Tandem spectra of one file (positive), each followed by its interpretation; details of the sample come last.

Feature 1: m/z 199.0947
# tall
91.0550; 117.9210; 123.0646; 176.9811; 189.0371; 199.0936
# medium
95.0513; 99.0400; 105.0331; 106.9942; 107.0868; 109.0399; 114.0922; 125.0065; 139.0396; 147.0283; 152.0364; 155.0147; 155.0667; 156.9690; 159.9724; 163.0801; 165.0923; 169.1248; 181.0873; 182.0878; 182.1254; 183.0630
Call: Tentative composition C8H16NaO4+. Another ion of the same compound would help confirm this. Some main peaks are unassigned, so the spectrum may be mixed. Retention 74 s.

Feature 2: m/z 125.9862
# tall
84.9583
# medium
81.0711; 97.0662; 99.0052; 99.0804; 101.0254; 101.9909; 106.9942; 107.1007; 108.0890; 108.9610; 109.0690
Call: No confident match or formula. Retention 82 s.

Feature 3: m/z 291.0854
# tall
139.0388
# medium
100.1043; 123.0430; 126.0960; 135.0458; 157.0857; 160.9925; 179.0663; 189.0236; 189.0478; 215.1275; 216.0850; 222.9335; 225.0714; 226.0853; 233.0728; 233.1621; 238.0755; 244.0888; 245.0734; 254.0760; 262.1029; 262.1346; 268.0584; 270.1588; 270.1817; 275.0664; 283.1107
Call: Tentative composition C15H15O6+. A better scan would help confirm this. Some main peaks are unassigned, so the spectrum may be mixed. Retention 76 s.

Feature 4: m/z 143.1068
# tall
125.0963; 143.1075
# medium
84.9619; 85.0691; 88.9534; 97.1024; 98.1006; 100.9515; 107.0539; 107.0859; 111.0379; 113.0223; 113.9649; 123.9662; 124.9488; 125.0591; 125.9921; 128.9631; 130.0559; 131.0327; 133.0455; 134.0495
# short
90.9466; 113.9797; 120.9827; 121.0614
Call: Composition C8H15O2+; not identified further. Retention 68 s.

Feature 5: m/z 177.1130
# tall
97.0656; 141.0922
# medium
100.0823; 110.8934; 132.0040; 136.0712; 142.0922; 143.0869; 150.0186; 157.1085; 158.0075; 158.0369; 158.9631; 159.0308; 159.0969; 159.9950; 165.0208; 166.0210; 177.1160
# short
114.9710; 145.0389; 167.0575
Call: Tentative composition C8H17O4+. A better scan would help confirm this. Some main peaks are unassigned, so the spectrum may be mixed. Retention 82 s.

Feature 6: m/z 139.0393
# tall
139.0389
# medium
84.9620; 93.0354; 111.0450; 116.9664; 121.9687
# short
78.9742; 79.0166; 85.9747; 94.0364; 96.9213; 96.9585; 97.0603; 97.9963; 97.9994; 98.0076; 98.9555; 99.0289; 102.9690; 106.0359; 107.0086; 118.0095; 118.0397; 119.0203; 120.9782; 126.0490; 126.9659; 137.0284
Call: Tentative composition C7H7O3+. Retention 73 s.

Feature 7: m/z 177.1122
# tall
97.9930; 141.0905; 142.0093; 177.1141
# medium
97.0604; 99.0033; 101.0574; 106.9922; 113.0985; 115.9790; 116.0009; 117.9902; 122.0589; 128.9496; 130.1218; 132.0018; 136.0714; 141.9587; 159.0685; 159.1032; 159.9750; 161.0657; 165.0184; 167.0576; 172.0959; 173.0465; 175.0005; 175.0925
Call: Tentative composition C8H17O4+. Some main peaks are unassigned, so the spectrum may be mixed. Retention 71 s.

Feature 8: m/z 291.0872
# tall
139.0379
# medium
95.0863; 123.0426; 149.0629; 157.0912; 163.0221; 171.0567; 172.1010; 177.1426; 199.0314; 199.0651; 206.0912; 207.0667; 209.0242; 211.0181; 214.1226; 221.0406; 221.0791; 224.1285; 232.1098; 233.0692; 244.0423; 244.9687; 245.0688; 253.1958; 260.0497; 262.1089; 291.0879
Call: Tentative composition C15H15O6+. Some main peaks are unassigned, so the spectrum may be mixed. Retention 69 s.

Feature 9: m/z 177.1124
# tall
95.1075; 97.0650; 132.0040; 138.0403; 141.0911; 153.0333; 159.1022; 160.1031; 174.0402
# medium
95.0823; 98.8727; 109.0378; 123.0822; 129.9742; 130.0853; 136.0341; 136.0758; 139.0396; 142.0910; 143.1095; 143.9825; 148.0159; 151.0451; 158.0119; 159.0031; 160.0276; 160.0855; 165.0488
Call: Neutral losses: NH3 to 160.0855, H2O to 159.1022, 2 H2O to 141.0911. Retention 81 s.

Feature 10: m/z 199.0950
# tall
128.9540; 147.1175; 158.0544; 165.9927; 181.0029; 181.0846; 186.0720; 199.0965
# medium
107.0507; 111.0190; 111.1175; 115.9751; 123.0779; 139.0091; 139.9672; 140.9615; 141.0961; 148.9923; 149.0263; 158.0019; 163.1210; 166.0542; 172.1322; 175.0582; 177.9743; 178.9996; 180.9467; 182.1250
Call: Tentative composition C10H15O4+. A better scan would help confirm this. Some main peaks are unassigned, so the spectrum may be mixed. Retention 67 s.

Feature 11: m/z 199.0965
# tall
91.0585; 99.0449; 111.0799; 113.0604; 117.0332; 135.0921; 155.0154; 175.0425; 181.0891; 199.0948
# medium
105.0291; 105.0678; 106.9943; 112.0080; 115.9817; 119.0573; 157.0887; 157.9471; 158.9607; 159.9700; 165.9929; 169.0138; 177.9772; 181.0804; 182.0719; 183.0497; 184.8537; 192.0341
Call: Tentative composition C10H15O4+. Some main peaks are unassigned, so the spectrum may be mixed. Retention 71 s.

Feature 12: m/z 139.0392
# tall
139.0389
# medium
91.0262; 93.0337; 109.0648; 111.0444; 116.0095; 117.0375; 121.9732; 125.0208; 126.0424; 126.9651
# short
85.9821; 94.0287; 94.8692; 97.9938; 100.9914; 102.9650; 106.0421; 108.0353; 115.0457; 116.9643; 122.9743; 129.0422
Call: Composition C7H7O3+; not identified further. Retention 75 s.

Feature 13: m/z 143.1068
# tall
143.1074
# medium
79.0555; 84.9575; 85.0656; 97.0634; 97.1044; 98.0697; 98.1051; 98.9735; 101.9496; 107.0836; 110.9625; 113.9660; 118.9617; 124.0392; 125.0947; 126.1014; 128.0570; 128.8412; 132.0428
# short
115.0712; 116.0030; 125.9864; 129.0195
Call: Composition C8H15O2+; not identified further. Retention 66 s.

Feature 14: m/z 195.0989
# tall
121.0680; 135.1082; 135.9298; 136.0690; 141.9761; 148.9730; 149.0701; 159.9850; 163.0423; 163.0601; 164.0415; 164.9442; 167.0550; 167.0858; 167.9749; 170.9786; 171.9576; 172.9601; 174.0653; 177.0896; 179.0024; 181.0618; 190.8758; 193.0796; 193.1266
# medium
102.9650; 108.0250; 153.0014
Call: Tentative composition C9H16NaO3+. Another ion of the same compound would help confirm this. Some main peaks are unassigned, so the spectrum may be mixed. Retention 68 s.

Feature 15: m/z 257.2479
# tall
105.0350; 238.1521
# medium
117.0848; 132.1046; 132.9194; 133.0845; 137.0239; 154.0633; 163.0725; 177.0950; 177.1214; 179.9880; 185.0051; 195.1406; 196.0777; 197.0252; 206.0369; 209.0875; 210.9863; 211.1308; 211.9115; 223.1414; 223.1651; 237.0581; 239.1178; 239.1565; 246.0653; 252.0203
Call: Tentative composition C16H33O2+. Some main peaks are unassigned, so the spectrum may be mixed. Retention 70 s.

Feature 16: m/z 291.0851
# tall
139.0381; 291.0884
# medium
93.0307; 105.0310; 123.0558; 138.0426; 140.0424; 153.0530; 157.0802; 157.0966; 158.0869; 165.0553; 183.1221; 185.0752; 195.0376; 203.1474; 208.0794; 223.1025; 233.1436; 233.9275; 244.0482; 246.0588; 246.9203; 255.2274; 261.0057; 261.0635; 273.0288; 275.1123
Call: Tentative composition C15H15O6+. A better scan would help confirm this. Some main peaks are unassigned, so the spectrum may be mixed. Retention 81 s.

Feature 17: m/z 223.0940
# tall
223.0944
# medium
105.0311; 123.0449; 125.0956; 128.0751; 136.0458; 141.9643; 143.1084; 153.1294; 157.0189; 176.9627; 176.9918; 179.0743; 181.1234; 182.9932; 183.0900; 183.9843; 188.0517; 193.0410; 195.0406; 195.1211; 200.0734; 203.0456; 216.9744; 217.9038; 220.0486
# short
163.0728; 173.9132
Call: Tentative composition C10H16NaO4+. Another ion of the same compound would help confirm this. Some main peaks are unassigned, so the spectrum may be mixed. Retention 77 s.

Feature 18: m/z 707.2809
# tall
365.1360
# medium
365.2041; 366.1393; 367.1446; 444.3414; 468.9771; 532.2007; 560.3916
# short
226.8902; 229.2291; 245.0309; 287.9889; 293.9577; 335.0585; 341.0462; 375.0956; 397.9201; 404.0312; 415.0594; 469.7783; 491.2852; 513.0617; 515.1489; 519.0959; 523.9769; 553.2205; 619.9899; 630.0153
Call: Tentatively Di(propylene glycol) dibenzoate, CC(COCC(C)OC(=O)c1ccccc1)OC(=O)c1ccccc1 or a related isomer (C20H22O5, [2M+Na]+). Another ion of the same compound would help confirm this. Retention 65 s.
Assigned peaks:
- 515.1489 = C31H24NaO6+
- 335.0585 = C19H11O6+
- 245.0309 = C9H9O8+

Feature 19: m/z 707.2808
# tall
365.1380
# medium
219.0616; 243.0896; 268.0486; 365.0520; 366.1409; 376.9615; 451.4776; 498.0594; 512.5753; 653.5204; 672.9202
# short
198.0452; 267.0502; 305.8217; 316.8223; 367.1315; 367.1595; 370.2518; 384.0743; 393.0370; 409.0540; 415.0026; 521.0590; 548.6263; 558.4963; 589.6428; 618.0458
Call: Tentative composition C40H44NaO10+. Another ion of the same compound would help confirm this. Retention 68 s.
Assigned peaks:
- 365.0520 = C16H13O10+
- 219.0616 = C10H12NaO4+

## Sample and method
Source: Homo sapiens
MS platform: maXis (Bruker Daltonics maXis series)
Preparation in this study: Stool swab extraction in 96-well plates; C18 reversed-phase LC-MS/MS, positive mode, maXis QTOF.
Material: human stool
Study: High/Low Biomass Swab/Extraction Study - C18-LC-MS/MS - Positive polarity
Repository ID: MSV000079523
